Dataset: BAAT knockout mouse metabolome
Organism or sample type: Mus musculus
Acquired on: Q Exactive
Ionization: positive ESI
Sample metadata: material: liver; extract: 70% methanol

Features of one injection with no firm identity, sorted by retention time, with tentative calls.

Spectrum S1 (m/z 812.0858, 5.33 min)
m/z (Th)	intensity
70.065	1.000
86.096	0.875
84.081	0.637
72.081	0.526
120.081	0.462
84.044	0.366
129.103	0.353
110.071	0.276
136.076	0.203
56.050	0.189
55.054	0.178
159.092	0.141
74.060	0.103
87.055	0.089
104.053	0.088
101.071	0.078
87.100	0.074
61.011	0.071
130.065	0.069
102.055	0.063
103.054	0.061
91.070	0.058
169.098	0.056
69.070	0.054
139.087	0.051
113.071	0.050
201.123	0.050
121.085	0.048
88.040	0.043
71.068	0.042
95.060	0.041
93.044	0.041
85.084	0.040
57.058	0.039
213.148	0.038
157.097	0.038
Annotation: By mass alone: 159.092 C10H11N2+, 139.087 C7H11N2O+, 136.076 C8H10NO+, 130.065 C9H8N+, 113.071 C5H9N2O+, 110.071 C5H8N3+, 103.054 C8H7+, 102.055 C4H8NO2+, 101.071 C4H9N2O+, 87.055 C3H7N2O+, 86.096 C5H12N+, 84.081 C5H10N+, 84.044 C4H6NO+, 74.060 C3H8NO+, 72.081 C4H10N+, 70.065 C4H8N+, 69.070 C5H9+, 56.050 C3H6N+, 55.054 C4H7+. Often a marker: 136.076 (tyrosine immonium), 110.071 (histidine immonium), 86.096 (leucine or isoleucine immonium); isomers are possible.

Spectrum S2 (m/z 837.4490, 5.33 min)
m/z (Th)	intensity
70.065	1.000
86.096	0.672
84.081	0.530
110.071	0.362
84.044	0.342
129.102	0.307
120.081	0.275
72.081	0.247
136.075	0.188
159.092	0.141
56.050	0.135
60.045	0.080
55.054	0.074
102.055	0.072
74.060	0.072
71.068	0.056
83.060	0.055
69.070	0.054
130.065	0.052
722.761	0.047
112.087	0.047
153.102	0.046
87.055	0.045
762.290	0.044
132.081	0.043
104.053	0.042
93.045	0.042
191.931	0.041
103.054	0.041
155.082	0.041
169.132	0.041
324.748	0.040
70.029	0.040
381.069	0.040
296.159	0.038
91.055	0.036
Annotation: By mass alone: 159.092 C10H11N2+, 136.075 C8H10NO+, 130.065 C9H8N+, 110.071 C5H8N3+, 102.055 C4H8NO2+, 86.096 C5H12N+, 84.081 C5H10N+, 84.044 C4H6NO+, 83.060 C4H7N2+, 74.060 C3H8NO+, 72.081 C4H10N+, 70.065 C4H8N+, 69.070 C5H9+, 60.045 C2H6NO+, 56.050 C3H6N+, 55.054 C4H7+. Often a marker: 136.075 (tyrosine immonium), 110.071 (histidine immonium), 86.096 (leucine or isoleucine immonium); isomers are possible.

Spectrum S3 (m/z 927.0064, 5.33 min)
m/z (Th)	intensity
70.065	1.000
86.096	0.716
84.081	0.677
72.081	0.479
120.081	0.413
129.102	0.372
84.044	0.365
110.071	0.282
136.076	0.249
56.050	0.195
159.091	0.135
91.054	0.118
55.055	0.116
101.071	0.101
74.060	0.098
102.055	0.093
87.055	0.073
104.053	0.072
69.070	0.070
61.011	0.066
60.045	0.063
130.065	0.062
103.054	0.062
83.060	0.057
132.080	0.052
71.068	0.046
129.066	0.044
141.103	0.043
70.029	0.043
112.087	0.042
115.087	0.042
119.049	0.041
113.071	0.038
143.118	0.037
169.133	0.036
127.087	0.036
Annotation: By mass alone: 159.091 C10H11N2+, 136.076 C8H10NO+, 132.080 C9H10N+, 130.065 C9H8N+, 110.071 C5H8N3+, 103.054 C8H7+, 102.055 C4H8NO2+, 101.071 C4H9N2O+, 91.054 C7H7+, 87.055 C3H7N2O+, 86.096 C5H12N+, 84.081 C5H10N+, 84.044 C4H6NO+, 83.060 C4H7N2+, 74.060 C3H8NO+, 72.081 C4H10N+, 70.065 C4H8N+, 69.070 C5H9+, 60.045 C2H6NO+, 56.050 C3H6N+, 55.055 C4H7+. Often a marker: 136.076 (tyrosine immonium), 110.071 (histidine immonium), 86.096 (leucine or isoleucine immonium); isomers are possible.

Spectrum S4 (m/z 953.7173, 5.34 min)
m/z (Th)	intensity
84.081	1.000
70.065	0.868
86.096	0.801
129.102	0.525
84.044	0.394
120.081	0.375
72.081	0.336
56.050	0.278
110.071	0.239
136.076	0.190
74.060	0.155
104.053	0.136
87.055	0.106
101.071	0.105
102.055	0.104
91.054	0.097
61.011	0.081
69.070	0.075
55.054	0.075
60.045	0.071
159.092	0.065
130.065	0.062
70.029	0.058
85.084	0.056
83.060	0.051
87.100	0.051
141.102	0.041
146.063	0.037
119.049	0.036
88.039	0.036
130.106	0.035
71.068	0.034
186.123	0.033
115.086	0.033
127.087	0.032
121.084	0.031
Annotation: By mass alone: 159.092 C10H11N2+, 136.076 C8H10NO+, 130.065 C9H8N+, 110.071 C5H8N3+, 102.055 C4H8NO2+, 101.071 C4H9N2O+, 91.054 C7H7+, 87.055 C3H7N2O+, 86.096 C5H12N+, 84.081 C5H10N+, 84.044 C4H6NO+, 83.060 C4H7N2+, 74.060 C3H8NO+, 72.081 C4H10N+, 70.065 C4H8N+, 70.029 C3H4NO+, 69.070 C5H9+, 60.045 C2H6NO+, 56.050 C3H6N+, 55.054 C4H7+. Often a marker: 136.076 (tyrosine immonium), 110.071 (histidine immonium), 86.096 (leucine or isoleucine immonium); isomers are possible.

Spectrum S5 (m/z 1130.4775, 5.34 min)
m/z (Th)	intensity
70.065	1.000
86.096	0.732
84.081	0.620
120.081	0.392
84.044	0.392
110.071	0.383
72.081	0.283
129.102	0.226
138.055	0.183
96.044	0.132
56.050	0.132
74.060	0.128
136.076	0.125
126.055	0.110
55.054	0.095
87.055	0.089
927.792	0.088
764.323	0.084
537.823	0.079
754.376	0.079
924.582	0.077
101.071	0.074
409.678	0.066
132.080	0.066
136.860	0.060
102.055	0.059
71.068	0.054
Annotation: By mass alone: 138.055 C7H8NO2+, 136.076 C8H10NO+, 132.080 C9H10N+, 126.055 C6H8NO2+, 110.071 C5H8N3+, 102.055 C4H8NO2+, 101.071 C4H9N2O+, 96.044 C5H6NO+, 87.055 C3H7N2O+, 86.096 C5H12N+, 84.081 C5H10N+, 84.044 C4H6NO+, 74.060 C3H8NO+, 72.081 C4H10N+, 70.065 C4H8N+, 56.050 C3H6N+, 55.054 C4H7+. Often a marker: 110.071 (histidine immonium), 86.096 (leucine or isoleucine immonium), 84.081 (lysine or pipecolate immonium); isomers are possible.

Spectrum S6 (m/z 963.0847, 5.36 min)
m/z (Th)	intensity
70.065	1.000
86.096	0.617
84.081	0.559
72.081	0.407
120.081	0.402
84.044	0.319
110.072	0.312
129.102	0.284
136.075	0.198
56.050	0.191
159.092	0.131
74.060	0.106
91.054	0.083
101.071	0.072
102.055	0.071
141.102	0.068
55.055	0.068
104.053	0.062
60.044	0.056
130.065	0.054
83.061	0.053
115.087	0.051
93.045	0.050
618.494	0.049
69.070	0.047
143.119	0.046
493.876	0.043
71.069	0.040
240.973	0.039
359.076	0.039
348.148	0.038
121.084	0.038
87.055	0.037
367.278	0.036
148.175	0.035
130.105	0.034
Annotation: By mass alone: 159.092 C10H11N2+, 141.102 C7H13N2O+, 136.075 C8H10NO+, 130.065 C9H8N+, 115.087 C5H11N2O+, 110.072 C5H8N3+, 102.055 C4H8NO2+, 101.071 C4H9N2O+, 91.054 C7H7+, 86.096 C5H12N+, 84.081 C5H10N+, 84.044 C4H6NO+, 83.061 C4H7N2+, 74.060 C3H8NO+, 72.081 C4H10N+, 70.065 C4H8N+, 60.044 C2H6NO+, 56.050 C3H6N+, 55.055 C4H7+. Often a marker: 136.075 (tyrosine immonium), 110.072 (histidine immonium), 86.096 (leucine or isoleucine immonium); isomers are possible.

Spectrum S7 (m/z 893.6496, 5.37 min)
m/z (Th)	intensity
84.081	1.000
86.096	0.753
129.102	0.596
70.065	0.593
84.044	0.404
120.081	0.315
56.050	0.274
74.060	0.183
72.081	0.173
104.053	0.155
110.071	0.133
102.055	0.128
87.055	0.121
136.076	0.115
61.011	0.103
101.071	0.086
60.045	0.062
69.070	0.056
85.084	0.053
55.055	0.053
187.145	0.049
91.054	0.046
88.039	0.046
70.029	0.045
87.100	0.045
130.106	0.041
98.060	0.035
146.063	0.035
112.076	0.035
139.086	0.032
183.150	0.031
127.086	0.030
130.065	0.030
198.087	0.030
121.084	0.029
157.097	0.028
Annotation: By mass alone: 136.076 C8H10NO+, 110.071 C5H8N3+, 102.055 C4H8NO2+, 101.071 C4H9N2O+, 87.055 C3H7N2O+, 86.096 C5H12N+, 84.081 C5H10N+, 84.044 C4H6NO+, 74.060 C3H8NO+, 72.081 C4H10N+, 70.065 C4H8N+, 69.070 C5H9+, 60.045 C2H6NO+, 56.050 C3H6N+, 55.055 C4H7+. Often a marker: 86.096 (leucine or isoleucine immonium), 84.081 (lysine or pipecolate immonium), 84.044 (glutamate or glutamine fragment); isomers are possible.

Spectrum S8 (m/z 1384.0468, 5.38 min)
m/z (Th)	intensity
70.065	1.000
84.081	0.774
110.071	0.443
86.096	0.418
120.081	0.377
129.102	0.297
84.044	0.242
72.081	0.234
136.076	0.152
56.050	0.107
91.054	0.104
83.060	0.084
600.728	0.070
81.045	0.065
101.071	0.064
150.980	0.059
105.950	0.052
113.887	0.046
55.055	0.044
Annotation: By mass alone: 136.076 C8H10NO+, 110.071 C5H8N3+, 101.071 C4H9N2O+, 91.054 C7H7+, 86.096 C5H12N+, 84.081 C5H10N+, 84.044 C4H6NO+, 83.060 C4H7N2+, 81.045 C4H5N2+, 72.081 C4H10N+, 70.065 C4H8N+, 56.050 C3H6N+. Often a marker: 136.076 (tyrosine immonium), 110.071 (histidine immonium), 86.096 (leucine or isoleucine immonium); isomers are possible.
